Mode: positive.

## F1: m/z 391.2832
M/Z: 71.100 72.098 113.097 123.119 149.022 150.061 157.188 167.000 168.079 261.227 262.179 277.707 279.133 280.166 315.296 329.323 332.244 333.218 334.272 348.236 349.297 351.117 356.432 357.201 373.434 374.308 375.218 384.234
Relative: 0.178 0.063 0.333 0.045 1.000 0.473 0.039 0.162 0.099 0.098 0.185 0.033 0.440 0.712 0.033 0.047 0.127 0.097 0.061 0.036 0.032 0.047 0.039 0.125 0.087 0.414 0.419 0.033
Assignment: Likely formula C24H38O4 ([M+H]+, ion C24H39O4+). Some main peaks are unassigned, so the spectrum may be mixed. RT = 1562 s

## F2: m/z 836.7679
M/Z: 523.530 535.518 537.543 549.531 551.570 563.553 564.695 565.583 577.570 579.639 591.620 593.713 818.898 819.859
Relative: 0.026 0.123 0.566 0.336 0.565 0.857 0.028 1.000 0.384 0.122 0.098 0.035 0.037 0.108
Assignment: Best ion formula, uncertain: C52H102NO6+. RT = 1686 s

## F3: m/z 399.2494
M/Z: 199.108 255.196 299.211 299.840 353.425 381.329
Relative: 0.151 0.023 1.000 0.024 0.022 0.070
annotation: [C7H20O4P+] - - - - -
Assignment: Likely Tri(butoxyethyl)phosphate, CCCCOCCOP(=O)(OCCOCCCC)OCCOCCCC (C18H39O7P, [M+H]+). Likely class: Organic phosphoric acids and derivatives. This scan alone may not settle the call. RT = 1593 s.
Ranked candidates for C18H39O7P [M+H]+: Tri(butoxyethyl)phosphate, CCCCOCCOP(=O)(OCCOCCCC)OCCOCCCC: 85% | other: 15%

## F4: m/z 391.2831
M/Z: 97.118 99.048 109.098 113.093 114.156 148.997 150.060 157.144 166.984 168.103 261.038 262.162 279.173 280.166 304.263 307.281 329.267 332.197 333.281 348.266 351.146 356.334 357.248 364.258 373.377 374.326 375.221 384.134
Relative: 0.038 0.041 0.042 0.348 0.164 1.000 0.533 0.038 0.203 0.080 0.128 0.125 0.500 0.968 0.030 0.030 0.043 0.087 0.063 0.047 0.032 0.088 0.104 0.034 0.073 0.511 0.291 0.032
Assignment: Composition C24H39O4+; not identified further. This scan alone may not settle the call. Some main peaks are unassigned, so the spectrum may be mixed. RT = 1592 s

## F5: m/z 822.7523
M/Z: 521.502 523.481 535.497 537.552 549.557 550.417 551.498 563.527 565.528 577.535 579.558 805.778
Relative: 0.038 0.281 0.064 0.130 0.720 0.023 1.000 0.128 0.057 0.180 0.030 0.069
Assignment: Composition C51H100NO6+; not identified further. This scan alone may not settle the call. RT = 1668 s

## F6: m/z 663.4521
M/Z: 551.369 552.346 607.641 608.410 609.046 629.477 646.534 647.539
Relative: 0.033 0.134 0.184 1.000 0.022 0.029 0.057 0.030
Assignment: [M+H]+ of C42H63O4P; a weak lead is Tris(2,4-di-tert-butylphenyl)phosphate, CC(C)(C)c1ccc(OP(=O)(Oc2ccc(C(C)(C)C)cc2C(C)(C)C)Oc2ccc(C(C)(C)C)cc2C(C)(C)C)c(C(C)(C)C)c1 or something close to it. This scan alone may not settle the call. RT = 1613 s.
Ranked candidates for C42H63O4P [M+H]+: Tris(2,4-di-tert-butylphenyl)phosphate, CC(C)(C)c1ccc(OP(=O)(Oc2ccc(C(C)(C)C)cc2C(C)(C)C)Oc2ccc(C(C)(C)C)cc2C(C)(C)C)c(C(C)(C)C)c1: 18% | tris(3,5-ditert-butylphenyl) phosphate, CC(C)(C)c1cc(OP(=O)(Oc2cc(C(C)(C)C)cc(C(C)(C)C)c2)Oc2cc(C(C)(C)C)cc(C(C)(C)C)c2)cc(C(C)(C)C)c1: 4% | other: 78%

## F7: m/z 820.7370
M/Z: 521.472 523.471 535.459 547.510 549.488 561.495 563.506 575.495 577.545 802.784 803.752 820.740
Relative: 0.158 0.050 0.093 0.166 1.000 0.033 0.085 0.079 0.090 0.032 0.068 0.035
annotation: - [C33H63O4+] - [C36H67O3+] [C35H65O4+] - [C36H67O4+] - - - - [precursor]
Assignment: Likely formula C51H94O6 ([M+NH4]+, ion C51H98NO6+). Likely class: Glycerolipids. This scan alone may not settle the call. RT = 1641 s

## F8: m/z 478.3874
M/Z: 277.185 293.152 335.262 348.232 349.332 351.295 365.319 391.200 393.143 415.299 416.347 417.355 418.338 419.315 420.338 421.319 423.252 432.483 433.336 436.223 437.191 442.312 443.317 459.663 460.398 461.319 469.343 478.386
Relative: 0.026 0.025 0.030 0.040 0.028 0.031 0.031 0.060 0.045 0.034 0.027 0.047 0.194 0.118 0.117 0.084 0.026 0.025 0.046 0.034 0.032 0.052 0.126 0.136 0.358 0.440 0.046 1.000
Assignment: Best ion formula, uncertain: C29H52NO4+. This scan alone may not settle the call. RT = 1644 s

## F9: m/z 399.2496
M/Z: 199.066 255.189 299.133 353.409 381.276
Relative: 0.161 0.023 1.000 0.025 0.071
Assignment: Composition C18H40O7P+; not identified further. This scan alone may not settle the call. Some main peaks are unassigned, so the spectrum may be mixed. RT = 1628 s

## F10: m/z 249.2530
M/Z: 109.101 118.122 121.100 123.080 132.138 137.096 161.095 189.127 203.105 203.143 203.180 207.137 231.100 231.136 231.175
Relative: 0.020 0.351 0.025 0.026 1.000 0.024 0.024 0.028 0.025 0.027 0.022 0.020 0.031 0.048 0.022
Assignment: By mass alone: 132.138 C7H18NO+, 118.122 C6H16NO+. No formula scored well. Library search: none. RT = 1566 s

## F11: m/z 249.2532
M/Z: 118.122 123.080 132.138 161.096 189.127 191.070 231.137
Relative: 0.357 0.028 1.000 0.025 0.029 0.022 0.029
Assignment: By mass alone: 132.138 C7H18NO+, 118.122 C6H16NO+. No formula scored well. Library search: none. RT = 1625 s

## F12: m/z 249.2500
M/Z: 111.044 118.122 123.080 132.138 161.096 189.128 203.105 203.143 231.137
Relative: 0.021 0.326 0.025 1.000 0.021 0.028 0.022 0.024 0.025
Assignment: No formula scored well. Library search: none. RT = 1659 s

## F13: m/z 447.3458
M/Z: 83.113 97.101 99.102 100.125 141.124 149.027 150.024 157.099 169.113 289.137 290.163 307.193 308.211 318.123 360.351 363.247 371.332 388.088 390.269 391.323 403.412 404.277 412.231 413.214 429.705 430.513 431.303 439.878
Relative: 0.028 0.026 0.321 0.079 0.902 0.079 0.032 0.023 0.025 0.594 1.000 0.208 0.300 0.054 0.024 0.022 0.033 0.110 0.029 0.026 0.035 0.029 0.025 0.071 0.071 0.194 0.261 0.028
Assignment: Best ion formula, uncertain: C28H47O4+. Some main peaks are unassigned, so the spectrum may be mixed. RT = 1561 s

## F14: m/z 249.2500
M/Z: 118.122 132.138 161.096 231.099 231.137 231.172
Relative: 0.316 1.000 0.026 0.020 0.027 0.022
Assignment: No formula scored well. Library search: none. RT = 1636 s

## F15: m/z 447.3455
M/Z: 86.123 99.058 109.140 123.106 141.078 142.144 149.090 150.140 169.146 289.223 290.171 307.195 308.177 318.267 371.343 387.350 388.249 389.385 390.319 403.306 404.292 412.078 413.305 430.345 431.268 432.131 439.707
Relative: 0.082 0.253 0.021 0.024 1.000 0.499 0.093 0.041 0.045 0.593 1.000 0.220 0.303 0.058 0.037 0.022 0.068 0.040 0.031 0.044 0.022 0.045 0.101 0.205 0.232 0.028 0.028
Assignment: Best ion formula, uncertain: C28H47O4+. This scan alone may not settle the call. Some main peaks are unassigned, so the spectrum may be mixed. RT = 1598 s

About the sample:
Acquired on: LTQ Velos ETD
Study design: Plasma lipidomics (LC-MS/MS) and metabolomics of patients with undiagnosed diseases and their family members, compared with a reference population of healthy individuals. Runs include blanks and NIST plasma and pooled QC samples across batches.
Method: LC-MS/MS lipidomics, positive mode
Run type: blank
Study: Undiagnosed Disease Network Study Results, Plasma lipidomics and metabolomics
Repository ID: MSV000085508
